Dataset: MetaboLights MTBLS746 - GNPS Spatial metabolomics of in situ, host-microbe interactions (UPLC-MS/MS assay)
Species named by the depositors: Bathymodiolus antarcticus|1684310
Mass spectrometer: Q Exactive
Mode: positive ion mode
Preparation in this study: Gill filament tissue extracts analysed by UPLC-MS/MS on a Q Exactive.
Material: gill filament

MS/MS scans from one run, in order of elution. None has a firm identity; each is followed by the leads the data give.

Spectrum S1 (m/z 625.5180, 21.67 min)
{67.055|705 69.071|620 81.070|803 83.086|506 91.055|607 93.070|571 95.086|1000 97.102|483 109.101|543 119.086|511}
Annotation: C41H69O4+; most likely C41H70O5 as [M+H-H2O]+. No structure assigned. Confidence 0.89.
Assigned peaks: 67.055: C5H7+; 69.071: C5H9+; 81.070: C6H9+; 83.086: C6H11+; 91.055: C7H7+; 93.070: C7H9+; 95.086: C7H11+; 97.102: C7H13+; 109.101: C8H13+; 119.086: C9H11+

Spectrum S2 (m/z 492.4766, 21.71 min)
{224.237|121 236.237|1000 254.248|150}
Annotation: Tentatively the lipid Cer 32:1;O2 (C32H63NO3, [M+H-H2O]+). Confidence 0.67.
Assigned peaks: 224.237: C15H30N+; 236.237: C16H30N+; 254.248: C16H32NO+

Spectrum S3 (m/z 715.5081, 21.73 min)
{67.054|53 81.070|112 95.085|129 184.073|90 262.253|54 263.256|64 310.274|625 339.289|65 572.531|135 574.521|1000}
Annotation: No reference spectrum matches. Formula: undetermined. Low-mass fragments fit 95.085 C7H11+, 81.070 C6H9+, 67.054 C5H7+.

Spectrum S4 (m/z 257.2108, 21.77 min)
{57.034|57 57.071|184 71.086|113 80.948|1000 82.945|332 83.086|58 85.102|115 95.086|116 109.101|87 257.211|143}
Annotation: Ion formula probably C15H29O3+. The call may need more than this one scan. Some main peaks are unassigned, so the spectrum may be mixed.

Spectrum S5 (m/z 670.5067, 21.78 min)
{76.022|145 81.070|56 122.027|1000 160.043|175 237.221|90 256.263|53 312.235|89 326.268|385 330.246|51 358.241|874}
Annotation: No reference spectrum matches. Formula: undetermined. Low-mass fragments fit 81.070 C6H9+.

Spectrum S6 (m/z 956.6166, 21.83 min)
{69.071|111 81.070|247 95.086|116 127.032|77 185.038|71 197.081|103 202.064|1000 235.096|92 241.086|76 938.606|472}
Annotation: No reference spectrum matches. Formula: undetermined. Low-mass fragments fit 95.086 C7H11+, 81.070 C6H9+.

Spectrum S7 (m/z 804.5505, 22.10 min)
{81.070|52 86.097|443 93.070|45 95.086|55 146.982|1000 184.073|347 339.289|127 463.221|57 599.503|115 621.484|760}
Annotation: Ion formula probably C44H80NNaO8P+. Confidence 0.62.
Assigned peaks: 81.070: C6H9+; 86.097: C5H12N+; 93.070: C7H9+; 95.086: C7H11+; 146.982: C2H5NaO4P+; 339.289: C19H40NaO3+; 599.503: C37H68NaO4+

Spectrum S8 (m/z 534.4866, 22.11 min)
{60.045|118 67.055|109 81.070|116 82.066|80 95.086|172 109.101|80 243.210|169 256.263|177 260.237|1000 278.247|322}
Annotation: Tentatively the lipid Cer 34:3;O2 (C34H63NO3, [M+H]+). Confidence 0.62.
Assigned peaks: 60.045: C2H6NO+; 67.055: C5H7+; 81.070: C6H9+; 82.066: C5H8N+; 95.086: C7H11+; 109.101: C8H13+; 243.210: C18H27+; 260.237: C18H30N+

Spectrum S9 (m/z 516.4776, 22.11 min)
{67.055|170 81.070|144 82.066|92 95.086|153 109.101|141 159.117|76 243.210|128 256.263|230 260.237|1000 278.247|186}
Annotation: Likely the lipid Cer 34:3;O2 (C34H63NO3, [M+H-H2O]+). Confidence 0.73.
Assigned peaks: 67.055: C5H7+; 81.070: C6H9+; 82.066: C5H8N+; 95.086: C7H11+; 109.101: C8H13+; 159.117: C12H15+; 243.210: C18H27+; 256.263: C16H34NO+; 260.237: C18H30N+

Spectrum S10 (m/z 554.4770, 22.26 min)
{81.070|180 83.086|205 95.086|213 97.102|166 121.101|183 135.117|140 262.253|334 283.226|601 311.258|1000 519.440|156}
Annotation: Composition C33H64NO5+; not identified further. Confidence 1.00.
Assigned peaks: 81.070: C6H9+; 83.086: C6H11+; 95.086: C7H11+; 97.102: C7H13+; 121.101: C9H13+; 135.117: C10H15+; 262.253: C18H32N+; 519.440: C33H59O4+ (H2O + NH3 lost)

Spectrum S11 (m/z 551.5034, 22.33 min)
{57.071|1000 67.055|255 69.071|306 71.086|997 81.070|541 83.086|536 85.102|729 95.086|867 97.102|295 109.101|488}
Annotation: Ion formula probably C35H67O4+.
Assigned peaks: 57.071: C4H9+; 67.055: C5H7+; 69.071: C5H9+; 71.086: C5H11+; 81.070: C6H9+; 83.086: C6H11+; 85.102: C6H13+; 95.086: C7H11+; 97.102: C7H13+; 109.101: C8H13+

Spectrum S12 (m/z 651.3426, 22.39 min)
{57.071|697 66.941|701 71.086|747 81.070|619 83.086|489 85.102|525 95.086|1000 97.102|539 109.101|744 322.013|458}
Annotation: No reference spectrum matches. Tentative formulas, best first: C40H47N2O6+, score 0.16. Low-mass fragments fit 109.101 C8H13+, 97.102 C7H13+, 95.086 C7H11+, 85.102 C6H13+, 83.086 C6H11+, 81.070 C6H9+, 71.086 C5H11+.

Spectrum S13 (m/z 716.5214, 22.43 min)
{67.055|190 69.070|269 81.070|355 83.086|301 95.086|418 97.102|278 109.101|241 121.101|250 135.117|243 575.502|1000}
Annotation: Composition C39H75NO8P+; not identified further. Likely class: Glycerophospholipids. Confidence 1.00.
Assigned peaks: 67.055: C5H7+; 69.070: C5H9+; 81.070: C6H9+; 83.086: C6H11+; 95.086: C7H11+; 97.102: C7H13+; 109.101: C8H13+; 121.101: C9H13+; 135.117: C10H15+

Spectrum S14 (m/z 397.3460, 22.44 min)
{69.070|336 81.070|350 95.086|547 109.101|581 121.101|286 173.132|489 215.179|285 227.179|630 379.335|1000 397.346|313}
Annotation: Composition C28H45O+; not identified further. Confidence 1.00.
Assigned peaks: 69.070: C5H9+; 81.070: C6H9+; 95.086: C7H11+; 109.101: C8H13+; 121.101: C9H13+; 173.132: C13H17+; 215.179: C16H23+; 227.179: C17H23+; 397.346: precursor

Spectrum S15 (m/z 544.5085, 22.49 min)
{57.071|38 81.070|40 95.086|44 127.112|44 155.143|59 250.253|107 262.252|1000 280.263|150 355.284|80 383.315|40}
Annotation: Composition C36H66NO2+; not identified further.
